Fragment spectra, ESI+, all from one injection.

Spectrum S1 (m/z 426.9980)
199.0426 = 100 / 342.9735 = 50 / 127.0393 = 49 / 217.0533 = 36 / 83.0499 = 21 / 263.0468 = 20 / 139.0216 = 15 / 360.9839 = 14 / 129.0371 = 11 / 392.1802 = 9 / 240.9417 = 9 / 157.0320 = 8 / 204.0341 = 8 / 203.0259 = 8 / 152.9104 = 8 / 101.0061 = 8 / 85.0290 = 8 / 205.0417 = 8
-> By mass alone: 127.0393 C6H7O3+, 85.0290 C4H5O2+, 83.0499 C5H7O+. RT 5.6 min.

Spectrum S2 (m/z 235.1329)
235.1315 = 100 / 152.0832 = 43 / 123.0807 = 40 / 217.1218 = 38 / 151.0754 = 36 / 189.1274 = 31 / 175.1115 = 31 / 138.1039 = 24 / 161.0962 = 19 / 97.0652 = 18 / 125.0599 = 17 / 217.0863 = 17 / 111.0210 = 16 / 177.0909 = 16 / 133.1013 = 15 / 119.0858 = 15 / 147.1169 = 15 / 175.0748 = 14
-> Mass differences fit CH2O2 to 189.1274, C2H4O2 to 175.1115. By mass alone: 147.1169 C11H15+, 125.0599 C7H9O2+, 123.0807 C8H11O+, 119.0858 C9H11+, 97.0652 C6H9O+. RT 6.1 min.

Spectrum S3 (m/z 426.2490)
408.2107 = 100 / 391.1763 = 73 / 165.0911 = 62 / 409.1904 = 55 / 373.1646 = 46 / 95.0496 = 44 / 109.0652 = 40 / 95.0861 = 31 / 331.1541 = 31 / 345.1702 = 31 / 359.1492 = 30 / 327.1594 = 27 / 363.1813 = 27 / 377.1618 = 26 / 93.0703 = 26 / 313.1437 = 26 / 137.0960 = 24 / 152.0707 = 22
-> The ion is C22H36NO7+. Another ion of the same compound would help confirm this. Estimated probability 0.97. RT 6.2 min.
Fragment ions: 93.0703: C7H9+; 95.0496: C6H7O+; 95.0861: C7H11+; 109.0652: C7H9O+; 137.0960: C9H13O+; 152.0707: C8H10NO2+; 165.0911: C10H13O2+; 313.1437: C19H21O4+ (loss of C3H15NO3); 327.1594: C20H23O4+ (loss of C2H13NO3); 345.1702: C20H25O5+ (loss of C2H11NO2); 363.1813: C20H27O6+ (loss of C2H9NO)

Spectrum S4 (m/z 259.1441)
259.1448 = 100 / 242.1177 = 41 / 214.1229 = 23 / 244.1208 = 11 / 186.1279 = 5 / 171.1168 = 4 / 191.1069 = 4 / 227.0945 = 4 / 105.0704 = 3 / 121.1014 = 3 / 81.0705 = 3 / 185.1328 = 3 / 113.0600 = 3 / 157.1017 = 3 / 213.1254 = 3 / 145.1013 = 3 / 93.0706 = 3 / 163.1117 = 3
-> Likely formula C15H18N2O2 ([M+H]+, ion C15H19N2O2+). Estimated probability 0.87. RT 6.0 min.
Fragment ions: 81.0705: C6H9+ (loss of C9H10N2O2); 93.0706: C7H9+ (loss of C8H10N2O2); 105.0704: C8H9+ (loss of C7H10N2O2); 113.0600: C6H9O2+ (loss of C9H10N2); 157.1017: C12H13+ (loss of C3H6N2O2); 163.1117: C11H15O+ (loss of C4H4N2O); 171.1168: C13H15+ (loss of C2H4N2O2); 185.1328: C14H17+ (loss of CH2N2O2); 186.1279: C13H16N+ (loss of C2H3NO2); 191.1069: C12H15O2+ (loss of C3H4N2); 214.1229: C14H16NO+ (loss of CH3NO); 242.1177: C15H16NO2+ (loss of NH3); 259.1448: precursor

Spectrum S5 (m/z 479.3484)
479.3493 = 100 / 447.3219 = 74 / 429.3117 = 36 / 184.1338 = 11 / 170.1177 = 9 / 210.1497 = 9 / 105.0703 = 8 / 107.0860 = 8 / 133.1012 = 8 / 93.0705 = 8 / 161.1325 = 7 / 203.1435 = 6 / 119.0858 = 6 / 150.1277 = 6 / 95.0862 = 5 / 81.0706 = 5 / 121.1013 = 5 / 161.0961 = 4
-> Likely formula C27H46N2O5 ([M+H]+, ion C27H47N2O5+). Estimated probability 0.97. RT 6.5 min.
Fragment ions: 81.0706: C6H9+; 93.0705: C7H9+; 95.0862: C7H11+; 105.0703: C8H9+; 107.0860: C8H11+; 119.0858: C9H11+; 150.1277: C10H16N+; 161.0961: C11H13O+; 161.1325: C12H17+; 170.1177: C9H16NO2+; 184.1338: C10H18NO2+; 203.1435: C14H19O+; 210.1497: C12H20NO2+; 429.3117: C26H41N2O3+ (loss of CH6O2); 479.3493: precursor

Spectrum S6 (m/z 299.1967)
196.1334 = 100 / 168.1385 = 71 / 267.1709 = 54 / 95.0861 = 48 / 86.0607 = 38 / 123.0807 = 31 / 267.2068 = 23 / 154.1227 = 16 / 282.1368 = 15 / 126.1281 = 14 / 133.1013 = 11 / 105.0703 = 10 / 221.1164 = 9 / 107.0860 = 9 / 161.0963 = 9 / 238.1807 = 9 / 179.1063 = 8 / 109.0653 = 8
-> Ranked ion formulas (unconfirmed): C15H27N2O4+, score 0.50. Mass differences fit CH4O to 267.1709. By mass alone: 168.1385 C10H18NO+, 161.0963 C11H13O+, 126.1281 C8H16N+, 123.0807 C8H11O+, 109.0653 C7H9O+, 107.0860 C8H11+, 105.0703 C8H9+, 95.0861 C7H11+, 86.0607 C4H8NO+. RT 5.6 min.

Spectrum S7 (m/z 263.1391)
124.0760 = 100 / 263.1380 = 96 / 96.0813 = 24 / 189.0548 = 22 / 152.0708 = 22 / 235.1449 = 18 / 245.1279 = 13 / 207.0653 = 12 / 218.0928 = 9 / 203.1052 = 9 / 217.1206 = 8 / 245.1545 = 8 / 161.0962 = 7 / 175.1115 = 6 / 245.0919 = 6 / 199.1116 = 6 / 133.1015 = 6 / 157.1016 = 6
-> Ranked ion formulas (unconfirmed): C14H19N2O3+, score 0.95. If C14H19N2O3+: assigned ions: 235.1449 C13H19N2O2+, 189.0548 C11H9O3+, 175.1115 C12H15O+, 161.0962 C11H13O+, 157.1016 C12H13+, 152.0708 C8H10NO2+, 124.0760 C7H10NO+, 96.0813 C6H10N+. Mass differences fit CO to 235.1449. RT 6.0 min.

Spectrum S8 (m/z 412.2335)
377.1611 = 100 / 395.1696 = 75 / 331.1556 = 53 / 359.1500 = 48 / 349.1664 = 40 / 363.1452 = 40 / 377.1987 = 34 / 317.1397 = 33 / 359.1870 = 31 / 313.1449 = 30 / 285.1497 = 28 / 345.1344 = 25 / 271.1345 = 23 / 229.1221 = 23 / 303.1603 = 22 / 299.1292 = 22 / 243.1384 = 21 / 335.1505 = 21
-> Mass differences fit H2O + NH3 to 377.1987. RT 6.2 min.

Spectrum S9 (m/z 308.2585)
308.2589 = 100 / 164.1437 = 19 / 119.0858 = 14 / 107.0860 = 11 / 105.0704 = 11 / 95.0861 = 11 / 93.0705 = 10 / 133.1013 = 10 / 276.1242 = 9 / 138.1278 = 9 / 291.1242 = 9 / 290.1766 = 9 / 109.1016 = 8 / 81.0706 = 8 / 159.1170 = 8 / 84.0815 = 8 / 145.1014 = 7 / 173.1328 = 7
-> Likely formula C19H33NO2 ([M+H]+, ion C19H34NO2+). Estimated probability 0.72. RT 5.9 min.
Fragment ions: 81.0706: C6H9+; 84.0815: C5H10N+; 93.0705: C7H9+; 95.0861: C7H11+; 105.0704: C8H9+; 107.0860: C8H11+; 109.1016: C8H13+ (loss of C11H21NO2); 119.0858: C9H11+ (loss of C10H23NO2); 138.1278: C9H16N+ (loss of C10H18O2); 159.1170: C12H15+ (loss of C7H19NO2); 164.1437: C11H18N+ (loss of C8H16O2); 308.2589: precursor

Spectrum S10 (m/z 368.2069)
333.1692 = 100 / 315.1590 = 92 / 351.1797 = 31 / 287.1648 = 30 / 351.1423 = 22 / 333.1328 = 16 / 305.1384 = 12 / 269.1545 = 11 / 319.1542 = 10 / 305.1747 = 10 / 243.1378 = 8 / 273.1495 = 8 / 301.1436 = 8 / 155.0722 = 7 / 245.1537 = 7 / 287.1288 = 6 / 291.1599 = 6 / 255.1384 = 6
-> Likely formula C19H26O6 ([M+NH4]+, ion C19H30NO6+). RT 6.1 min.

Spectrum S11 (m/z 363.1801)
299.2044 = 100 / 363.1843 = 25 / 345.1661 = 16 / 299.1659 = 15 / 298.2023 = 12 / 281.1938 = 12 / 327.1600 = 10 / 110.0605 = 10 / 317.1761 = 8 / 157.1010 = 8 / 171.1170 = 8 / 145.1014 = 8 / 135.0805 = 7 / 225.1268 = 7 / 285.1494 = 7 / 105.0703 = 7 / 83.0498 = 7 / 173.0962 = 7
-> Likely formula C20H26O6 ([M+H]+, ion C20H27O6+). Much of the strong signal is not assigned to this ion. RT 6.2 min.

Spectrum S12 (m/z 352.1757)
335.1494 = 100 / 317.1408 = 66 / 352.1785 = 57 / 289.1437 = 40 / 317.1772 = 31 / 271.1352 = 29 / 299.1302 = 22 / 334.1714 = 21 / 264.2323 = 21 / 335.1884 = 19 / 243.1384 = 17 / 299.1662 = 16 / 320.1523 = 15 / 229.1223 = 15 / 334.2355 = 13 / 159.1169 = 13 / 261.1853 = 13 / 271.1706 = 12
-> Likely formula C18H22O6 ([M+NH4]+, ion C18H26NO6+). RT 5.7 min.

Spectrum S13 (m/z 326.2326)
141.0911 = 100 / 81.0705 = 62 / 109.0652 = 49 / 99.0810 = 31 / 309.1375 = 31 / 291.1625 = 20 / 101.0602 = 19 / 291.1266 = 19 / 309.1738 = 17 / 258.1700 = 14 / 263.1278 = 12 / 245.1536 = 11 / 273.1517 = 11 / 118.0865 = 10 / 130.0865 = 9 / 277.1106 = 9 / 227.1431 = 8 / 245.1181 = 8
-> Ranked ion formulas (unconfirmed): C18H32NO4+, score 0.69. If C18H32NO4+: assigned ions: 258.1700 C13H24NO4+, 245.1536 C16H21O2+, 227.1431 C16H19O+, 141.0911 C8H13O2+, 130.0865 C6H12NO2+, 118.0865 C5H12NO2+, 109.0652 C7H9O+, 101.0602 C5H9O2+, 99.0810 C6H11O+, 81.0705 C6H9+. Mass differences fit C5H8 to 258.1700. RT 6.1 min.

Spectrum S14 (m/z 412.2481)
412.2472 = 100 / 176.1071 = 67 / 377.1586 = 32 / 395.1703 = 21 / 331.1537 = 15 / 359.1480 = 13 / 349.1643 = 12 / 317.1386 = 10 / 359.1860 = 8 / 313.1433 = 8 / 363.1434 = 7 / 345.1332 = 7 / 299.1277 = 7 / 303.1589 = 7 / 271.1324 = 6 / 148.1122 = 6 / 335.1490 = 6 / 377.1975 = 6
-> By mass alone: 148.1122 C10H14N+. RT 6.1 min.

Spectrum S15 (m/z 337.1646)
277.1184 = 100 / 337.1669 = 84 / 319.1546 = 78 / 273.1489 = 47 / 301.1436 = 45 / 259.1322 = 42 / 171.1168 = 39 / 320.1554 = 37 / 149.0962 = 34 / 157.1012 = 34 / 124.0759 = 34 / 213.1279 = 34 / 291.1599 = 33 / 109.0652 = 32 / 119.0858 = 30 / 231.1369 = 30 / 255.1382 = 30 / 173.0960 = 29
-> Likely formula C18H24O6 ([M+H]+, ion C18H25O6+). Estimated probability 0.79. RT 6.2 min.
Fragment ions: 109.0652: C7H9O+; 119.0858: C9H11+; 149.0962: C10H13O+ (loss of C8H12O5); 157.1012: C12H13+ (loss of C6H12O6); 171.1168: C13H15+ (loss of C5H10O6); 173.0960: C12H13O+ (loss of C6H12O5); 213.1279: C15H17O+ (loss of C3H8O5); 255.1382: C17H19O2+ (loss of CH6O4); 273.1489: C17H21O3+ (loss of CH2O2 + H2O); 291.1599: C17H23O4+ (loss of CH2O2); 301.1436: C18H21O4+ (loss of 2 H2O); 319.1546: C18H23O5+ (loss of H2O); 337.1669: precursor

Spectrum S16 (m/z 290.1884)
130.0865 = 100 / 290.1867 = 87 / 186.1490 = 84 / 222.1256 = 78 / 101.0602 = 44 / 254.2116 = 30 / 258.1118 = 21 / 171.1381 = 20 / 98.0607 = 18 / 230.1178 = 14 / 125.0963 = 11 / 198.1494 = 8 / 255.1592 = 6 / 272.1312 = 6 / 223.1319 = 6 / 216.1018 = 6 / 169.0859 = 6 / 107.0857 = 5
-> Ranked ion formulas (unconfirmed): C14H29NO3P+, score 0.36. Mass differences fit HCl to 254.2116, C5H8 to 222.1256. By mass alone: 171.1381 C10H19O2+, 130.0865 C6H12NO2+, 125.0963 C8H13O+, 107.0857 C8H11+, 101.0602 C5H9O2+, 98.0607 C5H8NO+. RT 6.3 min.

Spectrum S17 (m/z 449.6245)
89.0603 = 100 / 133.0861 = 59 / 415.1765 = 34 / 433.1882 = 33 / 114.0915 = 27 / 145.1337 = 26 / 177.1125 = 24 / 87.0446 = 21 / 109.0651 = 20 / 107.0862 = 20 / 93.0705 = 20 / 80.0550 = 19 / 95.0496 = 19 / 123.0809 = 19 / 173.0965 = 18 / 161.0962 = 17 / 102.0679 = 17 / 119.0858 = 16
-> By mass alone: 145.1337 C7H17N2O+, 123.0809 C8H11O+, 119.0858 C9H11+, 114.0915 C6H12NO+, 109.0651 C7H9O+, 107.0862 C8H11+, 95.0496 C6H7O+, 93.0705 C7H9+, 89.0603 C4H9O2+, 87.0446 C4H7O2+. Possible markers: 89.0603 (polyethylene glycol unit). RT 6.1 min.

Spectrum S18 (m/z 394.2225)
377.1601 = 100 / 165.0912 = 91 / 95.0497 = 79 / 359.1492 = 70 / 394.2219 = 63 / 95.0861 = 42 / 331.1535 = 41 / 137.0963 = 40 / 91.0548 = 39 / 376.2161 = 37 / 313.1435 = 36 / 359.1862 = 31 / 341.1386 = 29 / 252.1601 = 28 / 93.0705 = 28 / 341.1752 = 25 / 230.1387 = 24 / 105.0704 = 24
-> The ion is C21H32NO6+. Estimated probability 0.96. RT 6.2 min.
Fragment ions: 91.0548: C7H7+; 93.0705: C7H9+; 95.0497: C6H7O+; 95.0861: C7H11+; 105.0704: C8H9+; 137.0963: C9H13O+; 165.0912: C10H13O2+; 230.1387: C11H20NO4+ (loss of C10H12O2); 252.1601: C14H22NO3+ (loss of C7H10O3); 341.1752: C21H25O4+ (loss of 2 H2O + NH3); 359.1862: C21H27O5+ (loss of H2O + NH3); 394.2219: precursor

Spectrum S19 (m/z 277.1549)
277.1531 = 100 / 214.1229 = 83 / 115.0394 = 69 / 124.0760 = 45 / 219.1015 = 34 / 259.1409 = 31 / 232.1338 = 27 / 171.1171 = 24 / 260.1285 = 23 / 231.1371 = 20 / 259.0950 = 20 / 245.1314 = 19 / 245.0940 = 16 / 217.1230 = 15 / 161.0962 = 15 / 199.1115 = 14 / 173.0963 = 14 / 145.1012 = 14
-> Ranked ion formulas (unconfirmed): C15H21N2O3+, score 0.94. Top candidate: [M+H]+ of C15H20N2O3. If C15H21N2O3+: assigned ions: 260.1285 C15H18NO3+, 232.1338 C14H18NO2+, 219.1015 C13H15O3+, 217.1230 C14H17O2+, 214.1229 C14H16NO+, 199.1115 C14H15O+, 173.0963 C12H13O+, 171.1171 C13H15+, 161.0962 C11H13O+, 124.0760 C7H10NO+, 115.0394 C5H7O3+. Mass differences fit NH3 to 260.1285, CH3NO to 232.1338. RT 5.7 min.

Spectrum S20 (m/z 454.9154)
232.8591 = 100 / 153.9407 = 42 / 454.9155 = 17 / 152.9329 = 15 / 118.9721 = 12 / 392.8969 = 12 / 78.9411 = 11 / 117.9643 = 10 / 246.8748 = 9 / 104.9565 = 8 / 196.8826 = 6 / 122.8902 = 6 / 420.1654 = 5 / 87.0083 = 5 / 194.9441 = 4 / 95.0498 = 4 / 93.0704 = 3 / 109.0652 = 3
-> Likely inorganic or metal-containing ion. Estimated probability 0.80. RT 6.4 min.

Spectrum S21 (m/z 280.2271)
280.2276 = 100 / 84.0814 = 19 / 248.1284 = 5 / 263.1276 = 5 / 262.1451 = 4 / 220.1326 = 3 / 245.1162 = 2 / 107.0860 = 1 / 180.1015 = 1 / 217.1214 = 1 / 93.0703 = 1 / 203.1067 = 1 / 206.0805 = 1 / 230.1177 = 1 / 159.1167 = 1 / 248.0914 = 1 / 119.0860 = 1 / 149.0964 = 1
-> Best ion formula, uncertain: C17H30NO2+. Estimated probability 0.55. RT 6.1 min.
Fragment ions: 84.0814: C5H10N+ (loss of C12H20O2); 93.0703: C7H9+ (loss of C10H21NO2); 107.0860: C8H11+ (loss of C9H19NO2); 119.0860: C9H11+ (loss of C8H19NO2); 149.0964: C10H13O+ (loss of C7H17NO); 280.2276: precursor

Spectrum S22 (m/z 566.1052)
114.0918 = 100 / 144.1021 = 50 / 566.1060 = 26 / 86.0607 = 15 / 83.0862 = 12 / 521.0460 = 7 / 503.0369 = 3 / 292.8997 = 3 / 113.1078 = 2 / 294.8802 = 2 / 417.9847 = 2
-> By mass alone: 144.1021 C7H14NO2+, 114.0918 C6H12NO+, 86.0607 C4H8NO+, 83.0862 C6H11+. RT 6.4 min.

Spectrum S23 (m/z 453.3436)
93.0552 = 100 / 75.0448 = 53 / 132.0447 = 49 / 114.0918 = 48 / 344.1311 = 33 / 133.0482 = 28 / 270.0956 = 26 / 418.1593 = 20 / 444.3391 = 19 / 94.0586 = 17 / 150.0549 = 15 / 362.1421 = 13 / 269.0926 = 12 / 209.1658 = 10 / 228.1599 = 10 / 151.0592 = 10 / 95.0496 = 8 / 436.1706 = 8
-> [M+H]+ of C24H44N4O4; best candidate, uncertain: O=C1CCCCCNC(=O)CCCCCNC(=O)CCCCCNC(=O)CCCCCN1. A better scan would help confirm this. Estimated probability 0.50. RT 5.7 min.
Structure candidates for C24H44N4O4 [M+H]+, most likely first: 50% O=C1CCCCCNC(=O)CCCCCNC(=O)CCCCCNC(=O)CCCCCN1; 50% other
Fragment ions: 75.0448: C3H7O2+; 93.0552: C3H9O3+; 95.0496: C6H7O+; 114.0918: C6H12NO+; 132.0447: C8H6NO+; 150.0549: C8H8NO2+; 209.1658: C12H21N2O+; 228.1599: C12H22NO3+

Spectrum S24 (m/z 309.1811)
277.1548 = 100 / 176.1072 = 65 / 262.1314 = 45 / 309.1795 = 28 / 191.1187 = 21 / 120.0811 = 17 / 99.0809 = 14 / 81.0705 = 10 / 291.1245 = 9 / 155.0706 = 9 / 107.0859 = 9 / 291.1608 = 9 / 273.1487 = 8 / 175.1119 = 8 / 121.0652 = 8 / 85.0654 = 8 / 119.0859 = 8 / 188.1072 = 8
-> Ranked ion formulas (unconfirmed): C16H25N2O4+, score 0.83. Top candidate: [M+H]+ of C16H24N2O4. If C16H25N2O4+: assigned ions: 277.1548 C15H21N2O3+, 191.1187 C11H15N2O+, 188.1072 C12H14NO+, 176.1072 C11H14NO+, 175.1119 C12H15O+, 155.0706 C8H11O3+, 121.0652 C8H9O+, 120.0811 C8H10N+, 119.0859 C9H11+, 107.0859 C8H11+, 99.0809 C6H11O+, 85.0654 C5H9O+, 81.0705 C6H9+. Mass differences fit CH4O to 277.1548. RT 5.7 min.

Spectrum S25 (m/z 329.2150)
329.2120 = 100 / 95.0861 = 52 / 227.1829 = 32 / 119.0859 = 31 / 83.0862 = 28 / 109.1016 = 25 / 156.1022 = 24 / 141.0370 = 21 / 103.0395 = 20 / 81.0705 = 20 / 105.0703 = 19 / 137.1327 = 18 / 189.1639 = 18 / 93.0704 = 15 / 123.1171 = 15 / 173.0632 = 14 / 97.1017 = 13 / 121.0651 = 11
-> By mass alone: 137.1327 C10H17+, 123.1171 C9H15+, 121.0651 C8H9O+, 119.0859 C9H11+, 109.1016 C8H13+, 105.0703 C8H9+, 103.0395 C4H7O3+, 97.1017 C7H13+, 95.0861 C7H11+, 93.0704 C7H9+, 83.0862 C6H11+, 81.0705 C6H9+. RT 6.4 min.

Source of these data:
Source given for the study: environmental samples
Instrument: Q Exactive
Preparation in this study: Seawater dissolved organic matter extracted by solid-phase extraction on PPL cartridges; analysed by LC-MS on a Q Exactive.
Material: seawater dissolved organic matter
Setting: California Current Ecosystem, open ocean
Extract: solid-phase extraction, PPL cartridge
Data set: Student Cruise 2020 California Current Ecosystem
Keywords: DOM, Ocean, CCE
MassIVE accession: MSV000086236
